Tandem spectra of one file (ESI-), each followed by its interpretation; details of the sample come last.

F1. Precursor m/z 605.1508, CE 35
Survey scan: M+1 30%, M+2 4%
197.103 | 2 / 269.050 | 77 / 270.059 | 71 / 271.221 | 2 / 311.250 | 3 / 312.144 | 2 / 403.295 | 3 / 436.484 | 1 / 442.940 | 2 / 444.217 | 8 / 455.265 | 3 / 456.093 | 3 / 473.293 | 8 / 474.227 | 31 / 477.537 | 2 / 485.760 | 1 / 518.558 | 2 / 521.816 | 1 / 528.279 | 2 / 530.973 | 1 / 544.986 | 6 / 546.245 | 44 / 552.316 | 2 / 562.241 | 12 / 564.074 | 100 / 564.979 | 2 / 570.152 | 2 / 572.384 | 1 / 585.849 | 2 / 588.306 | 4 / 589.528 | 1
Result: Ion formula probably C28H29O15-. Much of the strong signal is not assigned to this ion. It comes off at 4172 s.

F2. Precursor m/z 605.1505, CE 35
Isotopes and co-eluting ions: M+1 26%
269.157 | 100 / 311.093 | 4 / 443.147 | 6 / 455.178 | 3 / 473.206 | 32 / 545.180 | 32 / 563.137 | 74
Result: Ion formula probably C28H29O15-. A better scan would help confirm this. It comes off at 4174 s.

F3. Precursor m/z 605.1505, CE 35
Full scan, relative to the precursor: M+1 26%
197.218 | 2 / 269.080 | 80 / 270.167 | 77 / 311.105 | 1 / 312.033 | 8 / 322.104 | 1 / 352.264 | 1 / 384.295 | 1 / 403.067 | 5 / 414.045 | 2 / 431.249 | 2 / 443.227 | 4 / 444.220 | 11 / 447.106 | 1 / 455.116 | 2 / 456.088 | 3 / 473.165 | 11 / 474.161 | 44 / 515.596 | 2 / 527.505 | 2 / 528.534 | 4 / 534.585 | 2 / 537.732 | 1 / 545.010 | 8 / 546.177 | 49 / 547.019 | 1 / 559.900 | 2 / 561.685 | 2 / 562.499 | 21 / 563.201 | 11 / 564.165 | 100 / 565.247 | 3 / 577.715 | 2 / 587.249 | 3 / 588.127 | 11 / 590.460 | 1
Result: Ion formula probably C28H29O15-. A better scan would help confirm this. Much of the strong signal is not assigned to this ion. It comes off at 4175 s.

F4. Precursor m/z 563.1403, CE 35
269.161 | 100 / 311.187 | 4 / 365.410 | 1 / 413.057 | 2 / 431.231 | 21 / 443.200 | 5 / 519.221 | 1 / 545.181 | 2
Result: Ion formula probably C26H27O14-. A better scan would help confirm this. The spectrum may be mixed. It comes off at 4179 s.

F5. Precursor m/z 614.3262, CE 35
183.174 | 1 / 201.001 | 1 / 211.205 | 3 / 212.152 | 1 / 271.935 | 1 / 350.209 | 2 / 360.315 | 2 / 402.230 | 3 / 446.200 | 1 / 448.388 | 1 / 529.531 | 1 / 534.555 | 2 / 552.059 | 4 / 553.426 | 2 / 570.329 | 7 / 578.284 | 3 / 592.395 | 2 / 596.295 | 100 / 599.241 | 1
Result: Ion formula probably C31H49O12-. What was isolated is the M+1 isotope of that ion. The spectrum may be mixed. It comes off at 4180 s.

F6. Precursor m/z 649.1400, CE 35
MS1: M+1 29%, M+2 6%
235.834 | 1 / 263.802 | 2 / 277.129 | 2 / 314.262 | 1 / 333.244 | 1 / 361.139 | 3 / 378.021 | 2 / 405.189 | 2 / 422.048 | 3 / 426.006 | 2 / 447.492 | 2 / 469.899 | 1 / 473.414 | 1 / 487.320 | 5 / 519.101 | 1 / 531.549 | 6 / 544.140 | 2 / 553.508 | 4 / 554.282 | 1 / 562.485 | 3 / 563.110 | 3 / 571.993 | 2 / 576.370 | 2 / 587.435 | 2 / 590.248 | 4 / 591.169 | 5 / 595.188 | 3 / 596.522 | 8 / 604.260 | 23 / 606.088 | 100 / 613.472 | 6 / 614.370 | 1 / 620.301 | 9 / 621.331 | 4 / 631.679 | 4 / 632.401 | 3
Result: Tentative formulas, best first: C29H29O17- 0.38. It comes off at 4188 s.

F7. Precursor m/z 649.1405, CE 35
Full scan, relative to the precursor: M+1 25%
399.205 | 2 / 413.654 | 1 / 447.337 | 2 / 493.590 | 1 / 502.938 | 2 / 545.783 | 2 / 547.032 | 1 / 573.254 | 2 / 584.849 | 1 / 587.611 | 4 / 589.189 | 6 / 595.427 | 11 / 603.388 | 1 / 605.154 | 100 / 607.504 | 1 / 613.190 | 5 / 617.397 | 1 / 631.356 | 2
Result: Tentative formulas, best first: C29H29O17- 0.44. It comes off at 4205 s.

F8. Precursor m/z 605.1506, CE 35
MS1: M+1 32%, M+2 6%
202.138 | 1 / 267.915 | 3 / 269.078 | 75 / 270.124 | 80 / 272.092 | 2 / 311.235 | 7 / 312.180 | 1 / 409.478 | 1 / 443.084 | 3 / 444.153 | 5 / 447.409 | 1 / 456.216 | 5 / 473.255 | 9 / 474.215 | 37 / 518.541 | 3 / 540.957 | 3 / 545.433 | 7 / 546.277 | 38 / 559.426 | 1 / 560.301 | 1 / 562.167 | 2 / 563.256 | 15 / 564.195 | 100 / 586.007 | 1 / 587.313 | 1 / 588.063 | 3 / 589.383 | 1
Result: Ion formula probably C28H29O15-. Much of the strong signal is not assigned to this ion. It comes off at 4206 s.

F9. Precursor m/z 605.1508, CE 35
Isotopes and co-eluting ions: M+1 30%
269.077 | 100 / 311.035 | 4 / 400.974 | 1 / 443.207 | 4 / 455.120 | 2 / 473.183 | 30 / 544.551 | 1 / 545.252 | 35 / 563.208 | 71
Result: Ion formula probably C28H29O15-. A better scan would help confirm this. Much of the strong signal is not assigned to this ion. It comes off at 4211 s.

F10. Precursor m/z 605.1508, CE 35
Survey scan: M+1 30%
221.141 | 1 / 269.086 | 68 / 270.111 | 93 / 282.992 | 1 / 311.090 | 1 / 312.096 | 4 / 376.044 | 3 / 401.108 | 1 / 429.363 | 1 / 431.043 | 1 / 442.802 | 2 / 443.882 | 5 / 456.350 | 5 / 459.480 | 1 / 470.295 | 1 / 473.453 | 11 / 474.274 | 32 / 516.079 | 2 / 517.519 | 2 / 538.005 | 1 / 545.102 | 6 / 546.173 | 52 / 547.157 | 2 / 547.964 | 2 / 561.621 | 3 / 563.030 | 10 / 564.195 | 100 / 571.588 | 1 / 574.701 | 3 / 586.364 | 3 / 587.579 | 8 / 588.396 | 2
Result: Ion formula probably C28H29O15-. Much of the strong signal is not assigned to this ion. It comes off at 4213 s.

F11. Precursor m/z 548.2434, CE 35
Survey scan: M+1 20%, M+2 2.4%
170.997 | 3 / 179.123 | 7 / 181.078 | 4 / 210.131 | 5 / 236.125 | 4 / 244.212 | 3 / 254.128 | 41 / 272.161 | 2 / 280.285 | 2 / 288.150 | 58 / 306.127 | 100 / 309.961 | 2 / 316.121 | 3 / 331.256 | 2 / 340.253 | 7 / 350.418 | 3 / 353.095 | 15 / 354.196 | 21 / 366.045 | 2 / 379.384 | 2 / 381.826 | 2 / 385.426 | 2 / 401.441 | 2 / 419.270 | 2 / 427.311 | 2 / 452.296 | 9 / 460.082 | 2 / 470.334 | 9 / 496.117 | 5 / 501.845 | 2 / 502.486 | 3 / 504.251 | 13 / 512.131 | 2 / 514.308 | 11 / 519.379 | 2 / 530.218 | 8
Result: Tentative formulas, best first: C27H38N3O7S- 0.34; C20H43N3O10PS- 0.24. It comes off at 4214 s.

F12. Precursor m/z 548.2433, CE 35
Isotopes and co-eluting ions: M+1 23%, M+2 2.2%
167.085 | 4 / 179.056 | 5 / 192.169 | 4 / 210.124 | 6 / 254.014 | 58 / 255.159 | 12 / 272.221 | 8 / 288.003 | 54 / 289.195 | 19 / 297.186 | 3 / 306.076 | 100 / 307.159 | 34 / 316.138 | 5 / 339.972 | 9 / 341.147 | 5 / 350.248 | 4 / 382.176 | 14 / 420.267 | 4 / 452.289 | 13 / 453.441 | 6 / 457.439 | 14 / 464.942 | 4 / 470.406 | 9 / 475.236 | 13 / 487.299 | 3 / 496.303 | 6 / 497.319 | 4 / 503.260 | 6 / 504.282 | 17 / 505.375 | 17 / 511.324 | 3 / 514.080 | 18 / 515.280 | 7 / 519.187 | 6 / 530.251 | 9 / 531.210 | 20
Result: Tentative formulas, best first: C27H38N3O7S- 0.32. It comes off at 4220 s.

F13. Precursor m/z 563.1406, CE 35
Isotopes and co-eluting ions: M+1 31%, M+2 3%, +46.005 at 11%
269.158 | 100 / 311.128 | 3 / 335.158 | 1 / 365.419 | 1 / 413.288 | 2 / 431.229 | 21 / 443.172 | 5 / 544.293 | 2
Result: Composition C26H27O14-; not identified further. A better scan would help confirm this. Much of the strong signal is not assigned to this ion. It comes off at 4221 s.

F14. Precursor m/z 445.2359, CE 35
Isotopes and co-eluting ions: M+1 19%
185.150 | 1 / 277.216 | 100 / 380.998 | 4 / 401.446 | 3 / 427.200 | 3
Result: No confident match or formula. It comes off at 4226 s.

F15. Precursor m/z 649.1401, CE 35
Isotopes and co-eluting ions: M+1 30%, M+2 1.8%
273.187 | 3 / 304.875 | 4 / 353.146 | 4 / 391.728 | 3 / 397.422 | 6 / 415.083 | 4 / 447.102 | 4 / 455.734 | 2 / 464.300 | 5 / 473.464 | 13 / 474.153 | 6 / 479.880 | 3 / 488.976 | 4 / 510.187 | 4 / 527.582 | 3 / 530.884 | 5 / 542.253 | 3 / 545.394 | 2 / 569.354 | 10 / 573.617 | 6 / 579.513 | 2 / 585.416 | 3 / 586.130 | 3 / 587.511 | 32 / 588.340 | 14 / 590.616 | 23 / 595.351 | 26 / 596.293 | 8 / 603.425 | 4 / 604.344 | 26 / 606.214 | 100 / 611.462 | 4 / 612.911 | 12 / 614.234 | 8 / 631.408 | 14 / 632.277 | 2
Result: Ion formula probably C29H29O17-. Much of the strong signal is not assigned to this ion. It comes off at 4227 s.

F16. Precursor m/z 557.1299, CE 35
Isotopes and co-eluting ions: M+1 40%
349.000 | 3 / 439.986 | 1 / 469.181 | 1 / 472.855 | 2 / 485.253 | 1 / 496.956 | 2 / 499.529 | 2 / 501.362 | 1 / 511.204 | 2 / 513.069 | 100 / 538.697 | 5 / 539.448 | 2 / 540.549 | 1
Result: Tentative formulas, best first: C27H25O13- 0.70. If right, neutral C27H26O13, [M-H]-. It comes off at 4227 s.

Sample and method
Listed for the study as a whole: Petroselinum crispum, blank sample
Mass spectrometer: LTQ-FT (Thermo Fisher Scientific)
Sample: treatment: greenhouse grown; cultivar: Paramount; tissue: shoot
Project: LC-MS analysis of parsley
Repository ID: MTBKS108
